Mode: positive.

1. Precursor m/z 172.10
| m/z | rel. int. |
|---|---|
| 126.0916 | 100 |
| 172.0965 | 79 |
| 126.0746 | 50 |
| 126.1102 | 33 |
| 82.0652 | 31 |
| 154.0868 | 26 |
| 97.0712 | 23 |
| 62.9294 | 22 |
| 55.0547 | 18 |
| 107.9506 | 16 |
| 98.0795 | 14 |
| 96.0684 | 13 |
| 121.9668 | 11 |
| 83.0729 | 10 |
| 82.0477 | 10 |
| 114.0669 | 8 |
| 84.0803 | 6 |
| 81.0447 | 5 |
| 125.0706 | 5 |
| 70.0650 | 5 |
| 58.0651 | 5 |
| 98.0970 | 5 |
Not annotated. tR 483 s.

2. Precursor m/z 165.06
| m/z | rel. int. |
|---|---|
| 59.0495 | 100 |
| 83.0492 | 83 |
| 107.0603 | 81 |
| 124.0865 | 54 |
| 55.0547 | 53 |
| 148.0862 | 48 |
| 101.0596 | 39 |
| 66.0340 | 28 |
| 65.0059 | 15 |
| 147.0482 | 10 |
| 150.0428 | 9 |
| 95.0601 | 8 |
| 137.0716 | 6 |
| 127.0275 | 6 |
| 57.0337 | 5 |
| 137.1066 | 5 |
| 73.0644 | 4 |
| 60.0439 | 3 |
Low-mass fragments fit 59.0495 C3H7O+, 55.0547 C4H7+. tR 483 s.

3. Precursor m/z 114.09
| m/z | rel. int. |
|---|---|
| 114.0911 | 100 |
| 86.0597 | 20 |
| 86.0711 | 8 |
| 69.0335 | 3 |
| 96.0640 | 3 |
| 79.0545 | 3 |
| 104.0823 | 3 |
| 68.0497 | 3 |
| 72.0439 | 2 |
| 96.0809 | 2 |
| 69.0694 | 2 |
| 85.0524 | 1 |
Low-mass fragments fit 96.0809 C6H10N+, 86.0711 C3H8N3+, 86.0597 C4H8NO+, 72.0439 C3H6NO+, 69.0694 C5H9+, 69.0335 C4H5O+, 68.0497 C4H6N+. tR 483 s.

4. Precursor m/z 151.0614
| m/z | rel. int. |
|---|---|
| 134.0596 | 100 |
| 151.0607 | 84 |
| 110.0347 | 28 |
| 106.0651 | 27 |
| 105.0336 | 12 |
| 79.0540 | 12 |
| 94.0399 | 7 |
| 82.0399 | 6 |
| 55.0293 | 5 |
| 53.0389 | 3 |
Low-mass fragments fit 134.0596 C8H8NO+, 110.0347 C4H4N3O+, 106.0651 C7H8N+, 94.0399 C4H4N3+, 82.0399 C3H4N3+, 79.0540 C6H7+, 55.0293 C2H3N2+. tR 483 s.

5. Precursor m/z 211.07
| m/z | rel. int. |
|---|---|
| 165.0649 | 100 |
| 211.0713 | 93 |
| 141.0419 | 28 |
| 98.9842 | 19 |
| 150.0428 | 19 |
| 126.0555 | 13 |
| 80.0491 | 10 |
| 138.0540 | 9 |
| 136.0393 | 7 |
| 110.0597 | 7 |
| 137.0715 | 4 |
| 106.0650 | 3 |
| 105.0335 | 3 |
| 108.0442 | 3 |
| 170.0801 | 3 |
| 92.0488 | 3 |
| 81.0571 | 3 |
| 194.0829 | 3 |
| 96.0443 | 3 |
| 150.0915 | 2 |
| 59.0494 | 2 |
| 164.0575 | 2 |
Low-mass fragments fit 110.0597 C6H8NO+, 80.0491 C5H6N+. tR 484 s.

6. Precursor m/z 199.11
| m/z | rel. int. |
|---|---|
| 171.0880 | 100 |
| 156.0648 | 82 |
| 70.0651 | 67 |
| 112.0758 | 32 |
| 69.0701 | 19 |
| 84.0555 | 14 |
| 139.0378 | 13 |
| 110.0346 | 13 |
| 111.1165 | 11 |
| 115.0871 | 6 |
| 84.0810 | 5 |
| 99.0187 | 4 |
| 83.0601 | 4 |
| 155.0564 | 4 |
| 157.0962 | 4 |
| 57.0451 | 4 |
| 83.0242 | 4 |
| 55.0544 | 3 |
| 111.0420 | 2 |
Low-mass fragments fit 115.0871 C5H11N2O+, 111.1165 C8H15+, 69.0701 C5H9+. tR 485 s.

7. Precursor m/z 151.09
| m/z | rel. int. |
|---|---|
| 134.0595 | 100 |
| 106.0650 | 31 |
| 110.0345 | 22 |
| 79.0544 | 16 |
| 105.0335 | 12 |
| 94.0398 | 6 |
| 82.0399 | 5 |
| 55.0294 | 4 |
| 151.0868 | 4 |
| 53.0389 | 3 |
Unassigned. tR 487 s.

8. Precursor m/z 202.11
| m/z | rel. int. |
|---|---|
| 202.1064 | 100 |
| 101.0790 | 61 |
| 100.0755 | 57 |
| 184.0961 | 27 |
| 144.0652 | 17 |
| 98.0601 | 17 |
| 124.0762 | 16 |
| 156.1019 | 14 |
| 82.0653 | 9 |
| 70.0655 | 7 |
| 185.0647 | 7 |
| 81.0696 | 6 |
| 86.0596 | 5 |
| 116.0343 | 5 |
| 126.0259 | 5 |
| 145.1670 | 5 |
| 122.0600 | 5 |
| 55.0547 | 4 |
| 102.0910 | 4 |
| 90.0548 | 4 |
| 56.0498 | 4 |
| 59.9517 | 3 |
Low-mass fragments fit 124.0762 C7H10NO+, 82.0653 C5H8N+, 81.0696 C6H9+, 70.0655 C4H8N+, 56.0498 C3H6N+, 55.0547 C4H7+. tR 488 s.

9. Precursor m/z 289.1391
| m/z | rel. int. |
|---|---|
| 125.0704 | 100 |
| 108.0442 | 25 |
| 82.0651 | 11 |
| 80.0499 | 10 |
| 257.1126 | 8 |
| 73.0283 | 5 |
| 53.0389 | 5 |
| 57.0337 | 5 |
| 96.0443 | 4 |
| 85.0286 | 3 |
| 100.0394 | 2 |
Low-mass fragments fit 108.0442 C6H6NO+, 82.0651 C5H8N+, 80.0499 C5H6N+, 73.0283 C3H5O2+, 53.0389 C4H5+. tR 488 s.

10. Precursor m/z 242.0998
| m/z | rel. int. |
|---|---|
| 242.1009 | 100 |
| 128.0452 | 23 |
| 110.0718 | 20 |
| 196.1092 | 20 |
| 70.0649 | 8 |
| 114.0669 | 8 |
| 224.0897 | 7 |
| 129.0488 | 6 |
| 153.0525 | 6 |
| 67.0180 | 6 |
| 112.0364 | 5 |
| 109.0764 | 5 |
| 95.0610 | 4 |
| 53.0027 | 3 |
Low-mass fragments fit 110.0718 C5H8N3+, 109.0764 C6H9N2+, 70.0649 C4H8N+. Possible markers: 110.0718 (histidine immonium), 70.0649 (proline immonium). tR 489 s.

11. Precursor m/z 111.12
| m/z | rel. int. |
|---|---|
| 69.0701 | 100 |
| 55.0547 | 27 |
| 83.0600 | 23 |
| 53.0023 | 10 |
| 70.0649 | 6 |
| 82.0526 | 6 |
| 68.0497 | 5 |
Unknown. tR 489 s.

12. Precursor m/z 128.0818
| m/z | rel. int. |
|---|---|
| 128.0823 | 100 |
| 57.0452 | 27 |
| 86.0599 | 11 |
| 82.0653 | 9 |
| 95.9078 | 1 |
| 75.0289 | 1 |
Low-mass fragments fit 86.0599 C4H8NO+, 82.0653 C5H8N+, 57.0452 C2H5N2+. tR 489 s.

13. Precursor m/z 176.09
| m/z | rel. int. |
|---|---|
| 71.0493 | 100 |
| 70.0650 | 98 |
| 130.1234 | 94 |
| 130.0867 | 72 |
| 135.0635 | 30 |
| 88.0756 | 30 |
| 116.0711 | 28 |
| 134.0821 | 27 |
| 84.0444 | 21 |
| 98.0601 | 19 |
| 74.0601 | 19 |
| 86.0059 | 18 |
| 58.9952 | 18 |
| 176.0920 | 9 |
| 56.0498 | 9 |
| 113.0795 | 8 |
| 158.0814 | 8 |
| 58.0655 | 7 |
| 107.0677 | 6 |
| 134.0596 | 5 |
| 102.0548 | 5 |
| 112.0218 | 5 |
Low-mass fragments fit 158.0814 C7H12NO3+, 102.0548 C4H8NO2+, 98.0601 C5H8NO+, 88.0756 C4H10NO+, 84.0444 C4H6NO+, 74.0601 C3H8NO+, 71.0493 C4H7O+, 70.0650 C4H8N+. Possible markers: 84.0444 (glutamate or glutamine fragment), 70.0650 (proline immonium). tR 490 s.

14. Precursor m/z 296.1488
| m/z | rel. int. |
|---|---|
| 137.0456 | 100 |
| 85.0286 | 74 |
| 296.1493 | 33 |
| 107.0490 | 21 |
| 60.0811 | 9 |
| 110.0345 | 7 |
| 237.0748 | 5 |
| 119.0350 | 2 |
Low-mass fragments fit 137.0456 C5H5N4O+, 110.0345 C4H4N3O+, 107.0490 C7H7O+, 85.0286 C4H5O2+, 60.0811 C3H10N+. Possible markers: 85.0286 (the acylcarnitine marker). tR 490 s.

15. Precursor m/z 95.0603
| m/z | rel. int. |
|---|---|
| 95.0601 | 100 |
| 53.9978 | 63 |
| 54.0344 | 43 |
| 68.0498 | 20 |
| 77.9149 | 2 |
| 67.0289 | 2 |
Low-mass fragments fit 68.0498 C4H6N+. tR 492 s.

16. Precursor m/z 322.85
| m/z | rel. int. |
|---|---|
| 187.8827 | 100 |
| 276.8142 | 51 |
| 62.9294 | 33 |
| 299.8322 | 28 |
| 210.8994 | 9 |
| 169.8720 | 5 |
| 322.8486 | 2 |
Likely inorganic or metal-containing ion. (p = 0.80). tR 492 s.

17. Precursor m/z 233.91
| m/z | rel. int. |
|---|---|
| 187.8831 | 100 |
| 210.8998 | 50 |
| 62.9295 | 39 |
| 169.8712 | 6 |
Likely inorganic or metal-containing ion. (p = 0.80). tR 493 s.

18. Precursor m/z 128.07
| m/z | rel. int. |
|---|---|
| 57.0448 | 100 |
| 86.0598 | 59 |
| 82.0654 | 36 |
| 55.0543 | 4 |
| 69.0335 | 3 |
Low-mass fragments fit 86.0598 C4H8NO+, 82.0654 C5H8N+, 57.0448 C2H5N2+. tR 494 s.

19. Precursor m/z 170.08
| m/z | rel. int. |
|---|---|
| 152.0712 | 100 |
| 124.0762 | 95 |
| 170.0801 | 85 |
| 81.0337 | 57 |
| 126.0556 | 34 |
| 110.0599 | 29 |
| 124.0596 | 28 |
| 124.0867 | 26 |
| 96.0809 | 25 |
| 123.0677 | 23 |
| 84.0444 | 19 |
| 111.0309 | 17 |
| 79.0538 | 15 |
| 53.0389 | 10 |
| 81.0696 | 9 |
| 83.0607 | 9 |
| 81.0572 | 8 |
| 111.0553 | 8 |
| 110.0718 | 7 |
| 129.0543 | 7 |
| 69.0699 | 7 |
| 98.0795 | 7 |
Low-mass fragments fit 152.0712 C8H10NO2+, 124.0867 C6H10N3+, 124.0762 C7H10NO+, 110.0599 C6H8NO+, 96.0809 C6H10N+, 84.0444 C4H6NO+, 81.0337 C5H5O+, 79.0538 C6H7+. Possible markers: 84.0444 (glutamate or glutamine fragment). tR 494 s.

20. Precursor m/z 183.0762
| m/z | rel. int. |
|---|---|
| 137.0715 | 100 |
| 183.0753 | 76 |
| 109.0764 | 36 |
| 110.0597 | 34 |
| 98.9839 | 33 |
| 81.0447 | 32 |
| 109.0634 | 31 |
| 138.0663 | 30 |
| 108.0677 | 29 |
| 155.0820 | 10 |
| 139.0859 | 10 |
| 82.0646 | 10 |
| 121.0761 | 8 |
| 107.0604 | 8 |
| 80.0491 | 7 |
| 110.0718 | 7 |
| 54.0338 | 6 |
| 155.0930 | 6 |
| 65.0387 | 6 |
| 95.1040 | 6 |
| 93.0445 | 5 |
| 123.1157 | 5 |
Low-mass fragments fit 155.0820 C7H11N2O2+, 138.0663 C6H8N3O+, 121.0761 C7H9N2+, 110.0597 C6H8NO+, 109.0764 C6H9N2+, 107.0604 C6H7N2+, 81.0447 C4H5N2+, 80.0491 C5H6N+. tR 495 s.

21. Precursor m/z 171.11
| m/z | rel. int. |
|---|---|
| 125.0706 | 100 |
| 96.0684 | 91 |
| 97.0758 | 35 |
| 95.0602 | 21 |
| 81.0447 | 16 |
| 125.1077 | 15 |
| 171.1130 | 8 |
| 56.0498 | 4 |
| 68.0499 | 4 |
Low-mass fragments fit 125.0706 C6H9N2O+, 97.0758 C5H9N2+, 95.0602 C5H7N2+. tR 497 s.

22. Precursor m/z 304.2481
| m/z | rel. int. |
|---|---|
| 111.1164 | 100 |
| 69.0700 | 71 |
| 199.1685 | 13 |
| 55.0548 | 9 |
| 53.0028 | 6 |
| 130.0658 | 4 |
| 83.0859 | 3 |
Low-mass fragments fit 111.1164 C8H15+, 69.0700 C5H9+, 55.0548 C4H7+. tR 497 s.

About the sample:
Organism: Homo sapiens
Acquired on: Q Exactive
Preparation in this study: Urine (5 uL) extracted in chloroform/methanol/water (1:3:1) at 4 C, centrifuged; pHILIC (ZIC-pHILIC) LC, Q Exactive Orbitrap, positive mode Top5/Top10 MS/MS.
Clinical group: resistant hypertension patients
Extract: chloroform/methanol/water (1:3:1)
Material: urine
Smoking: NonSmoker
Method: pHILIC, Q Exactive, positive mode MS/MS
Dataset: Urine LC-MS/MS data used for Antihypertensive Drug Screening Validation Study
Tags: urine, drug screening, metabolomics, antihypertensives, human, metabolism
